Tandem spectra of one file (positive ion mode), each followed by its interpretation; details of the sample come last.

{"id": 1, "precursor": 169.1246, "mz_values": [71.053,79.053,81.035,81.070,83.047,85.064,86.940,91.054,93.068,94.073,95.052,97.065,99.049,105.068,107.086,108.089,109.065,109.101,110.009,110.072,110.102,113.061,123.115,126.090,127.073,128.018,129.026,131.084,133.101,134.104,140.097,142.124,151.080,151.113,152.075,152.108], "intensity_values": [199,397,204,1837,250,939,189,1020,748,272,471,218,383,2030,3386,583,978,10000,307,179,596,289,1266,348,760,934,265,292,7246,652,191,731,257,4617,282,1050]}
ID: Precursor loses H2O to 151.113. Fragments with one fitting formula: 107.086 C8H11+, 81.070 C6H9+. No confident formula. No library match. RT 0.5 min.

{"id": 2, "precursor": 432.2840, "mz_values": [87.044,89.059,103.075,107.068,115.055,131.069,133.086,134.090,147.099,159.083,161.118,175.093,177.113,178.118,191.128,195.125,203.108,219.126,221.139,222.143,235.095,239.146,265.162,283.174,309.196,327.202,371.227,389.196,413.239,413.271,415.252,416.254,417.253,430.192,430.259,432.278], "intensity_values": [457,2820,112,131,129,147,4858,212,109,204,137,218,2974,360,181,124,226,170,771,119,180,205,424,430,226,645,483,123,114,290,10000,2283,291,865,518,4478], "assignment": ["C4H7O2+","C4H9O2+ (piece *CCOCCO)","","","","","C6H13O3+ (piece *CCOCCOCCO)","","","","","","C8H17O4+ (piece *CCOCCOCCOCCO)","","","","","","C10H21O5+ (piece *CCOCCOCCOCCOCCO)","","","","","C12H27O7+ (piece *OCCOCCOCCOCCOCCOCCO)","","C14H31O8+ (piece *OCCOCCOCCOCCOCCOCCOCCO)","C16H35O9+ (piece *OCCOCCOCCOCCOCCOCCOCCOCCO)","","","","C18H39O10+ loss of NH3","","","","","precursor"]}
ID: Likely Nonaethylene glycol, OCCOCCOCCOCCOCCOCCOCCOCCOCCO (C18H38O10, [M+NH4]+). Class: Organooxygen compounds. RT 0.5 min.
Structure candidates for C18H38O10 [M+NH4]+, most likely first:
0.86 Nonaethylene glycol, OCCOCCOCCOCCOCCOCCOCCOCCOCCO
0.14 something else

{"id": 3, "precursor": 388.2578, "mz_values": [73.026,87.044,89.059,90.061,103.073,127.039,131.072,133.086,133.116,134.089,145.048,149.022,159.081,167.034,175.096,177.111,178.114,191.123,197.081,203.110,221.139,239.141,265.165,283.175,327.196,353.216,369.184,369.208,369.244,370.199,371.226,371.286,372.232,373.225,386.179,386.236], "intensity_values": [139,415,3069,133,198,258,252,4683,151,263,149,732,183,281,371,2527,261,206,221,149,400,145,285,686,500,193,142,167,347,145,10000,346,1455,173,155,227], "assignment": ["","C4H7O2+","C4H9O2+ (piece *CCOCCO)","","","","","C6H13O3+ (piece *CCOCCOCCO)","","","","C8H5O3+","","","","C8H17O4+ (piece *CCOCCOCCOCCO)","","","","","","","","C12H27O7+ (piece *OCCOCCOCCOCCOCCOCCO)","","","","","","","C16H35O9+ loss of NH3","","","","",""]}
ID: Likely Octaethylene glycol, OCCOCCOCCOCCOCCOCCOCCOCCO (C16H34O9, [M+NH4]+). Class: Organooxygen compounds. RT 0.5 min.
Structure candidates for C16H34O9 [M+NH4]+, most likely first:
0.89 Octaethylene glycol, OCCOCCOCCOCCOCCOCCOCCOCCO
0.11 something else

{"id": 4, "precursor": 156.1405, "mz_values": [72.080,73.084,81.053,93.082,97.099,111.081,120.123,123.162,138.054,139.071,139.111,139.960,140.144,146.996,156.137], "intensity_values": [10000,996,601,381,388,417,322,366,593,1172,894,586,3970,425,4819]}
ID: Fragments with one fitting formula: 140.144 C9H18N+. No confident formula. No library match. RT 0.5 min.

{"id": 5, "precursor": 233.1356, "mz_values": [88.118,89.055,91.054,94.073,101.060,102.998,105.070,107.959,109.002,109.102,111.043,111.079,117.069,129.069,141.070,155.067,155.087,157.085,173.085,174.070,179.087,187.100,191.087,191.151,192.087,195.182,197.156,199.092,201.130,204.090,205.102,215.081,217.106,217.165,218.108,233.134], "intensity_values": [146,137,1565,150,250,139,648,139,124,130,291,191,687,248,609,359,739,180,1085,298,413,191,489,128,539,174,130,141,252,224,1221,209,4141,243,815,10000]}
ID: Ion formula probably C18H17+. RT 0.6 min.

{"id": 6, "precursor": 294.1882, "mz_values": [91.054,105.069,106.074,111.055,117.069,129.068,141.067,155.086,156.091,178.078,179.085,191.086,192.088,205.100,218.111,233.133,234.137,276.173,277.179,294.185], "intensity_values": [1093,1427,176,114,1478,242,140,462,100,273,253,851,299,465,389,10000,1472,783,117,4963], "assignment": ["C7H7+","C8H9+ loss of C12H15NO","","","C9H9+ loss of C11H15NO","","","C12H11+ loss of C8H13NO","","","","C15H11+ loss of C5H13NO","","C16H13+ loss of C4H11NO","","C18H17+ loss of C2H7NO","","C20H22N+ loss of H2O","","precursor"]}
ID: Ion formula probably C20H24NO+. RT 0.6 min.

{"id": 7, "precursor": 183.1514, "mz_values": [72.080,73.082,85.063,123.122,137.131,141.956,156.138,157.141,183.149], "intensity_values": [4780,138,221,108,506,164,10000,1150,4390], "assignment": ["C4H10N+ loss of C6H9NO","","","","","","C9H18NO+ loss of HCN","","precursor"]}
ID: The ion is C10H19N2O+. RT 1.2 min.
Structure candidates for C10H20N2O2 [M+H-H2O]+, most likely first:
0.30 Valrocemide, CCCC(CCC)C(=O)NCC(N)=O
0.70 something else

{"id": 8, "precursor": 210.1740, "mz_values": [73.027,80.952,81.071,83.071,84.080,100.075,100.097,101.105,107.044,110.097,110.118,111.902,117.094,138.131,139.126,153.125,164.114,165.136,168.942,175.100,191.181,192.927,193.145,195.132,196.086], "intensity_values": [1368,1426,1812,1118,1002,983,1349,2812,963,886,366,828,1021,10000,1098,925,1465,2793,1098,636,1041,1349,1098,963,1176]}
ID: No confident formula. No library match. RT 1.2 min.

{"id": 9, "precursor": 278.1931, "mz_values": [91.054,105.069,106.071,117.069,118.074,129.072,141.068,149.023,155.084,155.156,166.085,167.054,178.112,179.086,191.085,193.098,201.127,204.103,205.100,218.108,233.133,234.140,278.190], "intensity_values": [958,999,68,927,102,109,51,159,253,54,73,55,54,161,537,59,70,74,53,122,2715,423,10000], "assignment": ["C7H7+ loss of C13H17N","C8H9+ loss of C12H15N","","C9H9+ loss of C11H15N","","C10H9+ loss of C10H15N","","","C12H11+ loss of C8H13N","","","","","C14H11+ loss of C6H13N","C15H11+ loss of C5H13N","","","","","","C18H17+ loss of C2H7N","","precursor"]}
ID: Ion formula probably C20H24N+. A better scan would help confirm this. RT 1.4 min.

{"id": 10, "precursor": 278.1930, "mz_values": [78.033,91.053,103.054,105.069,106.073,108.980,115.052,116.939,117.068,118.077,123.115,129.066,129.078,141.075,142.075,149.023,152.027,155.082,155.098,155.117,156.091,161.131,162.101,172.989,179.090,180.087,191.086,192.095,205.101,206.097,212.810,218.107,221.118,233.132,234.135,278.189], "intensity_values": [84,951,84,898,144,74,144,63,855,76,68,110,123,78,146,413,92,131,123,70,135,70,86,83,131,109,626,169,185,97,88,102,389,3198,670,10000], "assignment": ["","C7H7+ loss of C13H17N","","C8H9+ loss of C12H15N","","","","","C9H9+ loss of C11H15N","","","","","","","","","","","","","","","","","","C15H11+ loss of C5H13N","","C16H13+ loss of C4H11N","","","","","C18H17+ loss of C2H7N","","precursor"]}
ID: Ion formula probably C20H24N+. A better scan would help confirm this. RT 2.5 min.

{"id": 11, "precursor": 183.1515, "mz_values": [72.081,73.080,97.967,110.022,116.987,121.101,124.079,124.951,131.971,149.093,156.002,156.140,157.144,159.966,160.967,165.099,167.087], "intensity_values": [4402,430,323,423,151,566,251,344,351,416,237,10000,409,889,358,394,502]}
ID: Precursor loses HCN to 156.140. Fragments with one fitting formula: 156.140 C9H18NO+, 72.081 C4H10N+. No confident formula. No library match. RT 2.5 min.

{"id": 12, "precursor": 389.1993, "mz_values": [93.069,107.084,109.064,121.064,121.099,125.060,149.021,149.097,155.071,159.119,163.075,171.118,181.084,185.132,193.089,201.125,203.105,205.117,207.071,213.127,215.108,227.141,231.098,231.133,245.155,255.175,284.172,291.126,293.154,301.176,311.162,312.164,329.180,331.188,331.201,389.194], "intensity_values": [1006,1307,3721,1185,1523,3047,3281,1641,1586,1412,1224,1012,1112,2141,1273,1051,2397,1490,1179,1724,1124,1652,2708,1018,1501,1930,1201,2113,1118,1157,6401,4226,2430,1301,1174,10000], "assignment": ["C7H9+","C8H11+","C7H9O+","C8H9O+","C9H13+","C7H9O2+","C8H5O3+","C10H13O+","C8H11O3+","","C10H11O2+","C13H15+","C10H13O3+","C14H17+","","C14H17O+ loss of C8H12O5","C13H15O2+ loss of C9H14O4","","","C15H17O+ loss of C7H12O5","C14H15O2+ loss of C8H14O4","C16H19O+ loss of C6H10O5","","","C16H21O2+ loss of C6H8O4","C18H23O+ loss of C4H6O5","","","C20H21O2+ loss of C2H8O4","C19H25O3+ loss of C3H4O3","C20H23O3+ loss of C2H6O3","","","C20H27O4+ loss of C2H2O2","","precursor"]}
ID: C22H29O6+; most likely C22H28O6 as [M+H]+. No structure assigned. A better scan would help confirm this. RT 3.0 min.

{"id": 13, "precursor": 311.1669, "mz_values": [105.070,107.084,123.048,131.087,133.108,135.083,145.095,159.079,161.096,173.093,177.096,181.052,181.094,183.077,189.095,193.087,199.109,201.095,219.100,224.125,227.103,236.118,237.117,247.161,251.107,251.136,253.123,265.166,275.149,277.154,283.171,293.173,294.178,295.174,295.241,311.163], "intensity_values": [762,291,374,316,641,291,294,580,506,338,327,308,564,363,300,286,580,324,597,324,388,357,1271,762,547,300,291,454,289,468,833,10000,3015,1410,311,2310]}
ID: Ion formula probably C20H23O3+. A better scan would help confirm this. Much of the strong signal is not assigned to this ion. RT 3.4 min.

{"id": 14, "precursor": 360.1847, "mz_values": [105.032,106.033,163.076,164.079,165.077,299.167], "intensity_values": [1254,117,10000,1121,145,134], "assignment": ["C7H5O+","","C10H11O2+ loss of C10H15NO3","","",""]}
ID: [M+NH4]+ of C20H22O5; best candidate, uncertain: Di(propylene glycol) dibenzoate, CC(COCC(C)OC(=O)c1ccccc1)OC(=O)c1ccccc1. Class: Benzene and substituted derivatives. RT 3.7 min.
Structure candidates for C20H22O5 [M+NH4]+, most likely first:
0.63 Di(propylene glycol) dibenzoate, CC(COCC(C)OC(=O)c1ccccc1)OC(=O)c1ccccc1
0.14 2-(2-benzoyloxypropoxy)propyl benzoate, CC(COC(=O)c1ccccc1)OCC(C)OC(=O)c1ccccc1
0.06 2-(1-benzoyloxypropan-2-yloxy)propyl benzoate, CC(COC(=O)c1ccccc1)OC(C)COC(=O)c1ccccc1
0.04 3-(3-benzoyloxypropoxy)propyl benzoate, O=C(OCCCOCCCOC(=O)c1ccccc1)c1ccccc1
0.13 something else

{"id": 15, "precursor": 343.1574, "mz_values": [89.057,91.051,105.032,106.034,127.115,153.075,163.076,164.079,164.107,191.132,209.116,211.116,221.119,240.245,251.108,265.216,283.166,307.268,309.274,314.943,326.010], "intensity_values": [125,149,2781,375,121,180,10000,1289,126,117,102,117,102,108,128,113,100,106,152,115,201], "assignment": ["","","C7H5O+","","","","C10H11O2+ loss of C10H12O3","","","","","","","","","","","","","",""]}
ID: [M+H]+ of C20H22O5; best candidate, uncertain: Di(propylene glycol) dibenzoate, CC(COCC(C)OC(=O)c1ccccc1)OC(=O)c1ccccc1. Class: Benzene and substituted derivatives. RT 3.7 min.
Structure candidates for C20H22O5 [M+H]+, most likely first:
0.61 Di(propylene glycol) dibenzoate, CC(COCC(C)OC(=O)c1ccccc1)OC(=O)c1ccccc1
0.11 2-(2-benzoyloxypropoxy)propyl benzoate, CC(COC(=O)c1ccccc1)OCC(C)OC(=O)c1ccccc1
0.10 3-(3-benzoyloxypropoxy)propyl benzoate, O=C(OCCCOCCCOC(=O)c1ccccc1)c1ccccc1
0.09 2-(1-benzoyloxypropan-2-yloxy)propyl benzoate, CC(COC(=O)c1ccccc1)OC(C)COC(=O)c1ccccc1
0.09 something else

{"id": 16, "precursor": 373.2047, "mz_values": [95.085,107.083,123.043,123.080,133.102,135.078,149.097,151.075,159.077,163.114,171.081,171.119,173.096,173.130,177.091,185.094,189.124,191.106,197.129,199.111,211.112,217.122,218.127,225.126,249.160,253.119,255.138,267.173,277.158,285.185,295.167,296.171,313.179,314.180,355.190,373.201], "intensity_values": [352,235,463,732,300,274,305,240,354,379,232,284,360,229,278,304,248,422,235,1313,363,2112,293,685,349,614,235,947,599,421,4092,809,10000,2474,728,439], "assignment": ["","","C7H7O2+","C8H11O+","","","","","","","","","","","","","","C12H15O2+ loss of C10H14O3","","C14H15O+ loss of C8H14O4","","C14H17O2+ loss of C8H12O3","","C16H17O+ loss of C6H12O4","","","","C19H23O+ loss of C3H6O4","C20H21O+ loss of C2H8O4","C19H25O2+ loss of C3H4O3","","","","","C22H27O4+ loss of H2O","precursor"]}
ID: C22H29O5+; most likely C22H28O5 as [M+H]+. No structure assigned. RT 3.8 min.

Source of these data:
Sample origin: Euphorbia abdelkuri
Mass spectrometer: Maxis II q-TOF
Preparation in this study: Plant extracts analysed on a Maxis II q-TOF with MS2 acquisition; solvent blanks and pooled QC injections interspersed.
Title: Various plant parts
Repository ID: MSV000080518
